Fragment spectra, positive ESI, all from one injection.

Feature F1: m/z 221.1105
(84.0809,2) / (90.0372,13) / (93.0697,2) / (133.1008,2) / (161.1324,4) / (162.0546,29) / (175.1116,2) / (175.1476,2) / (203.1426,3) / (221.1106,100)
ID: The ion is C12H17N2S+. Eluted at 167 s.

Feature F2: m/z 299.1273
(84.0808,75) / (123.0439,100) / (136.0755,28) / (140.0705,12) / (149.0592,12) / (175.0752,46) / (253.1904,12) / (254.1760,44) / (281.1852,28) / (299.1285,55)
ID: Low-mass fragments fit 140.0705 C7H10NO2+, 136.0755 C8H10NO+, 123.0439 C7H7O2+, 84.0808 C5H10N+. Formula: undetermined. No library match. Eluted at 153 s.

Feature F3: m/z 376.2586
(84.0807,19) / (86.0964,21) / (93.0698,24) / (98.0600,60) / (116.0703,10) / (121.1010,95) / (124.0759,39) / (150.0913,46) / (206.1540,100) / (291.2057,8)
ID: Best ion formula, uncertain: C21H34N3O3+. This ion alone may not settle the call. Estimated probability 0.78. Eluted at 167 s.
Peak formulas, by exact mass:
84.0807 = C5H10N+
86.0964 = C5H12N+
93.0698 = C7H9+
98.0600 = C5H8NO+
116.0703 = C5H10NO2+
121.1010 = C9H13+
124.0759 = C7H10NO+
150.0913 = C9H12NO+
206.1540 = C13H20NO+
291.2057 = C17H27N2O2+

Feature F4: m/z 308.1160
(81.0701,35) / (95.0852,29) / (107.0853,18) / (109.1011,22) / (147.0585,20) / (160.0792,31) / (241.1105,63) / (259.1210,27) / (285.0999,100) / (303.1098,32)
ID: Low-mass fragments fit 109.1011 C8H13+, 107.0853 C8H11+, 95.0852 C7H11+, 81.0701 C6H9+. Formula: undetermined. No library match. Eluted at 203 s.

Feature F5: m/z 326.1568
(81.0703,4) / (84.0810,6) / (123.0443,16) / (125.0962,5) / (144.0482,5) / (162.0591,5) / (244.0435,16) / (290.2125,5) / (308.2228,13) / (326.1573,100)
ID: Low-mass fragments fit 125.0962 C8H13O+, 123.0443 C7H7O2+, 84.0810 C5H10N+, 81.0703 C6H9+. Formula: undetermined. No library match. Eluted at 180 s.

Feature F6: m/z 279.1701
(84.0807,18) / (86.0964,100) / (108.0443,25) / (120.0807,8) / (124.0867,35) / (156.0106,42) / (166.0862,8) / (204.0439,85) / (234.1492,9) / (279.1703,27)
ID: C15H23N2O3+; most likely C15H22N2O3 as [M+H]+. No structure assigned. Eluted at 156 s.

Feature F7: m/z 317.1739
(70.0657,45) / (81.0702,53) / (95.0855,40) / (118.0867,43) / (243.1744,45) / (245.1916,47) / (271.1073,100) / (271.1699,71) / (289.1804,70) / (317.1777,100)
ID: Mass differences fit CO to 289.1804, C2H2O3 to 243.1744. Low-mass fragments fit 118.0867 C5H12NO2+, 95.0855 C7H11+, 81.0702 C6H9+, 70.0657 C4H8N+. Formula: undetermined. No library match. Eluted at 159 s.

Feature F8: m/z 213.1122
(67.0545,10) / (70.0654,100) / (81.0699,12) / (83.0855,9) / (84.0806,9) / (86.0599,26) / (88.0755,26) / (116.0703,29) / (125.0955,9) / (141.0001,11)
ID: Mass differences fit C5H8O4 to 81.0699. Low-mass fragments fit 88.0755 C4H10NO+, 84.0806 C5H10N+, 83.0855 C6H11+, 81.0699 C6H9+, 70.0654 C4H8N+, 67.0545 C5H7+. Formula: undetermined. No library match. Eluted at 187 s.

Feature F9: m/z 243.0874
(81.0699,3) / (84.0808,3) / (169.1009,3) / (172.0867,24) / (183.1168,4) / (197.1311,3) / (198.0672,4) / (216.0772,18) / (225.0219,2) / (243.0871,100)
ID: [M+H]+ of C12H10N4O2, probably lumichrome, Cc1cc2nc3[nH]c(=O)[nH]c(=O)c3nc2cc1C. Estimated probability 0.89. Eluted at 196 s.
Possible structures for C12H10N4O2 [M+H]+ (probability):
lumichrome, Cc1cc2nc3[nH]c(=O)[nH]c(=O)c3nc2cc1C: 0.89
none of these: 0.11
Peak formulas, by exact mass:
172.0867 = C10H10N3+
216.0772 = C11H10N3O2+
243.0871 = C12H11N4O2+ precursor

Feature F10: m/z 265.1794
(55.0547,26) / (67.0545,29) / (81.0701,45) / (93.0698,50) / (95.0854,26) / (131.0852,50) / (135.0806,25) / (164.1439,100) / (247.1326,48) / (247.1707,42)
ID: Low-mass fragments fit 135.0806 C9H11O+, 131.0852 C10H11+, 95.0854 C7H11+, 93.0698 C7H9+, 81.0701 C6H9+, 67.0545 C5H7+, 55.0547 C4H7+. Formula: undetermined. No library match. Eluted at 201 s.

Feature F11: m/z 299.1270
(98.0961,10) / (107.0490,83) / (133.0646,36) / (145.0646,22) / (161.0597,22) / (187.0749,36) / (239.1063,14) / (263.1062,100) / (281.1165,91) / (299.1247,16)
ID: [M+H]+ of C18H18O4, probably Enterolactone, O=C1OCC(Cc2cccc(O)c2)C1Cc1cccc(O)c1. Estimated probability 0.86. Eluted at 197 s.
Possible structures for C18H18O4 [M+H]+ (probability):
Enterolactone, O=C1OCC(Cc2cccc(O)c2)C1Cc1cccc(O)c1: 0.86
none of these: 0.14
Peak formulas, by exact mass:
107.0490 = C7H7O+
133.0646 = C9H9O+
145.0646 = C10H9O+
161.0597 = C10H9O2+
187.0749 = C12H11O2+
239.1063 = C16H15O2+
263.1062 = C18H15O2+
281.1165 = C18H17O3+
299.1247 = C18H19O4+ precursor

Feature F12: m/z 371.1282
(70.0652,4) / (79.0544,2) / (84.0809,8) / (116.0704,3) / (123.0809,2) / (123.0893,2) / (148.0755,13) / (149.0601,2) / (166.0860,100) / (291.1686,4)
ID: Low-mass fragments fit 84.0809 C5H10N+. Formula: undetermined. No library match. Eluted at 187 s.

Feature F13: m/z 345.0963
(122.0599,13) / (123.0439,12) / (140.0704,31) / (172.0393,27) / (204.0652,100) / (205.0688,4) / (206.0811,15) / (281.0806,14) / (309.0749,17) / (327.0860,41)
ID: Best ion formula, uncertain: C18H17O7+. This ion alone may not settle the call. Much of the strong signal is not assigned to this ion. Eluted at 164 s.

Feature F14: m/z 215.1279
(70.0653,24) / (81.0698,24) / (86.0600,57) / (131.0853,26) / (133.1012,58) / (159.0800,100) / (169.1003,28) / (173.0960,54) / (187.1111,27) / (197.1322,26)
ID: Low-mass fragments fit 169.1003 C13H13+, 81.0698 C6H9+, 70.0653 C4H8N+. Formula: undetermined. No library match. Eluted at 178 s.

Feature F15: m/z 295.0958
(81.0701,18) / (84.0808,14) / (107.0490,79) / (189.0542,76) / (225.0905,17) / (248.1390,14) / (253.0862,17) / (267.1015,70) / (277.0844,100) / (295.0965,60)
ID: Mass differences fit H2O to 277.0844, CO to 267.1015, C2H2O to 253.0862. Low-mass fragments fit 107.0490 C7H7O+, 84.0808 C5H10N+, 81.0701 C6H9+. Formula: undetermined. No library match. Eluted at 199 s.

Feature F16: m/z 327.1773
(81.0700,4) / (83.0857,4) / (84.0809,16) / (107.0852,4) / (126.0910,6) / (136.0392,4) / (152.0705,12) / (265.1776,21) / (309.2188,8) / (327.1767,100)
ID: Low-mass fragments fit 152.0705 C8H10NO2+, 107.0852 C8H11+, 84.0809 C5H10N+, 83.0857 C6H11+, 81.0700 C6H9+. Formula: undetermined. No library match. Eluted at 175 s.

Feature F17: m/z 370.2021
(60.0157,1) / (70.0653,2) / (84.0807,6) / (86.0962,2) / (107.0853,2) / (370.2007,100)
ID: Low-mass fragments fit 107.0853 C8H11+, 86.0962 C5H12N+, 84.0807 C5H10N+, 70.0653 C4H8N+. Candidate ion formulas, none certain: C22H28NO4+, score 0.12. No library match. Eluted at 175 s.

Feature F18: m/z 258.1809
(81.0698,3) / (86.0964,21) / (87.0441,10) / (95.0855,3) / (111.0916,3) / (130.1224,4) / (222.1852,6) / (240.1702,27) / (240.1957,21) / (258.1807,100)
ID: Mass differences fit H2O to 240.1702. Low-mass fragments fit 130.1224 C7H16NO+, 111.0916 C6H11N2+, 95.0855 C7H11+, 87.0441 C4H7O2+, 86.0964 C5H12N+, 81.0698 C6H9+. Formula: undetermined. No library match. Eluted at 162 s.

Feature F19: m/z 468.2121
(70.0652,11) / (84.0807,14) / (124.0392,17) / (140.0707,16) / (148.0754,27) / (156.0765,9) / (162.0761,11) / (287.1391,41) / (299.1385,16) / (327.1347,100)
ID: Candidate ion formulas, none certain: C25H30N3O6+, score 0.77. If right, neutral C25H29N3O6, [M+H]+. If C25H30N3O6+: main product ions: 327.1347 C18H19N2O4+, 299.1385 C17H19N2O3+, 287.1391 C16H19N2O3+, 162.0761 C6H12NO4+, 156.0765 C6H10N3O2+, 148.0754 C9H10NO+, 140.0707 C7H10NO2+, 124.0392 C6H6NO2+, 84.0807 C5H10N+, 70.0652 C4H8N+. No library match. Eluted at 176 s.

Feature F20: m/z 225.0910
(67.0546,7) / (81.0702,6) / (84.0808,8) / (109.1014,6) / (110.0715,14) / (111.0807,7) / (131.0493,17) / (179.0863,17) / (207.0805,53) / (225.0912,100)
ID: Mass differences fit H2O to 207.0805, CH2O2 to 179.0863. Low-mass fragments fit 84.0808 C5H10N+, 67.0546 C5H7+. Formula: undetermined. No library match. Eluted at 199 s.

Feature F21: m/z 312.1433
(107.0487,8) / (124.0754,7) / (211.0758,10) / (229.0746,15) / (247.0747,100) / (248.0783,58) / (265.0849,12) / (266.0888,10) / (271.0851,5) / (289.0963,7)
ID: The ion is C15H22NO6+. This scan alone may not settle the call. Much of the strong signal is not assigned to this ion. Eluted at 192 s.

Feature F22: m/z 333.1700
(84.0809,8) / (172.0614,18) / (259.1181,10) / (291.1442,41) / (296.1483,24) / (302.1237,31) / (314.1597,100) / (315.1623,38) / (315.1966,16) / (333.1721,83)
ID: Low-mass fragments fit 84.0809 C5H10N+. Formula: undetermined. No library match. Eluted at 173 s.

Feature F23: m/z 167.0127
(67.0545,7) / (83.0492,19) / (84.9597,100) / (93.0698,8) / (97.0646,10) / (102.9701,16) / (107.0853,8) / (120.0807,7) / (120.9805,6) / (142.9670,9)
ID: Reads as calcium adduct ion (CaC5H7N2O2+). This scan alone may not settle the call. Estimated probability 0.84. Eluted at 168 s.

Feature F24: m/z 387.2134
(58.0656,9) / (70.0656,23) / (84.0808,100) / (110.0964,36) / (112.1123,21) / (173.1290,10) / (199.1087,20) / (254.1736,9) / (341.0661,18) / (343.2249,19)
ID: Mass differences fit CO2 to 343.2249. Low-mass fragments fit 112.1123 C7H14N+, 110.0964 C7H12N+, 84.0808 C5H10N+, 70.0656 C4H8N+, 58.0656 C3H8N+. Formula: undetermined. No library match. Eluted at 180 s.

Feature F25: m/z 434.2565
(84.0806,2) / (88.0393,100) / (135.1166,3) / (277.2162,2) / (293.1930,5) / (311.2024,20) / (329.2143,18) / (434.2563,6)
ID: Candidate ion formulas, none certain: C21H40NO6S+, score 0.75. If right, neutral C21H39NO6S, [M+H]+. If C21H40NO6S+: main product ions: 329.2143 C18H33O3S+, 311.2024 C18H31O2S+, 293.1930 C18H29OS+, 88.0393 C3H6NO2+. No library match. Eluted at 187 s.

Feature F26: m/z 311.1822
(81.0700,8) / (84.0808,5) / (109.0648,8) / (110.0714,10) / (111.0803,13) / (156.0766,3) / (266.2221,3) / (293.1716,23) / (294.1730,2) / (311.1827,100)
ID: Mass differences fit H2O to 293.1716. Candidate ion formulas, none certain: C13H23N6O3+, score 0.83. If right, neutral C13H22N6O3, [M+H]+. If C13H23N6O3+: main product ions: 293.1716 C13H21N6O2+, 156.0766 C6H10N3O2+, 111.0803 C7H11O+, 110.0714 C5H8N3+, 109.0648 C7H9O+, 84.0808 C5H10N+, 81.0700 C6H9+. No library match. Eluted at 183 s.

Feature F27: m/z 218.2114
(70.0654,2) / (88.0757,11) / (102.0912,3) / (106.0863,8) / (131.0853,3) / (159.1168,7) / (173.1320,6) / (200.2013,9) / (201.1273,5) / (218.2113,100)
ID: The ion is C12H28NO2+. Eluted at 205 s.

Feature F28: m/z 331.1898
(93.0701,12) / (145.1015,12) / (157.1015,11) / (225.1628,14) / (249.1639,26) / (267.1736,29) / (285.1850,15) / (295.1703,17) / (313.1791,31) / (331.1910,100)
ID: Mass differences fit H2O to 313.1791, CH2O2 to 285.1850, CH2O2 + H2O to 267.1736. Low-mass fragments fit 157.1015 C12H13+, 145.1015 C11H13+, 93.0701 C7H9+. Formula: undetermined. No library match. Eluted at 169 s.

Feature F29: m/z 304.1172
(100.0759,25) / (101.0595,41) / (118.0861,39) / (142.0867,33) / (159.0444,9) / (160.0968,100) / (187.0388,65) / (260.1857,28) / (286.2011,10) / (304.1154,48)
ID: Best ion formula, uncertain: C16H18NO5+. This ion alone may not settle the call. Estimated probability 0.65. Eluted at 155 s.
Peak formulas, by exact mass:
100.0759 = C5H10NO+
101.0595 = C5H9O2+
118.0861 = C5H12NO2+
142.0867 = C7H12NO2+
159.0444 = C10H7O2+
187.0388 = C11H7O3+
304.1154 = C16H18NO5+ precursor

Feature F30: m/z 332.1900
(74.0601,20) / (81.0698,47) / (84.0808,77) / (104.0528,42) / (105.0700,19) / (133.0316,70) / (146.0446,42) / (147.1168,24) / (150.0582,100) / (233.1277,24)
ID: C16H30NO4S+; most likely C16H29NO4S as [M+H]+. No structure assigned. Class: Carboxylic acids and derivatives. Estimated probability 0.84. Eluted at 155 s.
Peak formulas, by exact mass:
74.0601 = C3H8NO+
81.0698 = C6H9+
84.0808 = C5H10N+
104.0528 = C4H10NS+
105.0700 = C8H9+
133.0316 = C5H9O2S+
146.0446 = C5H8NO4+
147.1168 = C11H15+
150.0582 = C5H12NO2S+

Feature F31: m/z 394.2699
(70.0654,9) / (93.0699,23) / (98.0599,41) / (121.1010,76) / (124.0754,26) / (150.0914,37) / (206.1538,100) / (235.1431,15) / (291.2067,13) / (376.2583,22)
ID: Best ion formula, uncertain: C21H36N3O4+. Estimated probability 0.80. Eluted at 167 s.
Peak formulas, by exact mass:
70.0654 = C4H8N+
93.0699 = C7H9+
98.0599 = C5H8NO+
121.1010 = C9H13+
124.0754 = C7H10NO+
150.0914 = C9H12NO+
206.1538 = C13H20NO+
235.1431 = C13H19N2O2+
291.2067 = C17H27N2O2+
376.2583 = C21H34N3O3+

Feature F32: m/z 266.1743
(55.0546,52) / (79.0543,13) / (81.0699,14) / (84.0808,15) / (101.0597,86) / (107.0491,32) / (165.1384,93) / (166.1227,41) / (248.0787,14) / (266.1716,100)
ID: Low-mass fragments fit 166.1227 C10H16NO+, 107.0491 C7H7O+, 101.0597 C5H9O2+, 84.0808 C5H10N+, 81.0699 C6H9+, 79.0543 C6H7+, 55.0546 C4H7+. Formula: undetermined. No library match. Eluted at 190 s.

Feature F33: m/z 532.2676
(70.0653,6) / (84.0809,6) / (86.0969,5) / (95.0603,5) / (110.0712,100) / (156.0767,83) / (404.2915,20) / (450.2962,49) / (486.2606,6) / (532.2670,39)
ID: Candidate ion formulas, none certain: C24H42N3O8S+, score 0.57. If right, neutral C24H41N3O8S, [M+H]+. If C24H42N3O8S+: fragments: 486.2606 C23H40N3O6S+, 450.2962 C24H40N3O5+, 404.2915 C23H38N3O3+, 156.0767 C6H10N3O2+, 110.0712 C5H8N3+, 95.0603 C5H7N2+, 86.0969 C5H12N+, 84.0809 C5H10N+, 70.0653 C4H8N+. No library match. Eluted at 204 s.

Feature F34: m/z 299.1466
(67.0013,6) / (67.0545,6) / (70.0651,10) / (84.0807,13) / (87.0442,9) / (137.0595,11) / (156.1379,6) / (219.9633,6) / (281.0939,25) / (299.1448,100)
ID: Low-mass fragments fit 87.0442 C4H7O2+, 84.0807 C5H10N+, 70.0651 C4H8N+, 67.0545 C5H7+. Formula: undetermined. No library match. Eluted at 168 s.

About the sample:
Organism or sample type: Mus musculus
Acquired on: Q Exactive
Study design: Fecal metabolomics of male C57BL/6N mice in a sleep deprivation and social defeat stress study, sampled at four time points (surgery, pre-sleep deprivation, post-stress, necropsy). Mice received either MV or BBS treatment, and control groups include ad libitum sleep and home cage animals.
This injection: latitude and longitude as deposited: 42.06 N, 87.67 W; extract: methanol-water (1:1); time: surgery; sleep: ad libitum; strain: C57BL/6N; material: stool; method: C18 reverse phase, positive mode, Q Exactive; treatment: MV
Dataset: ONR Primary - Stool
Repository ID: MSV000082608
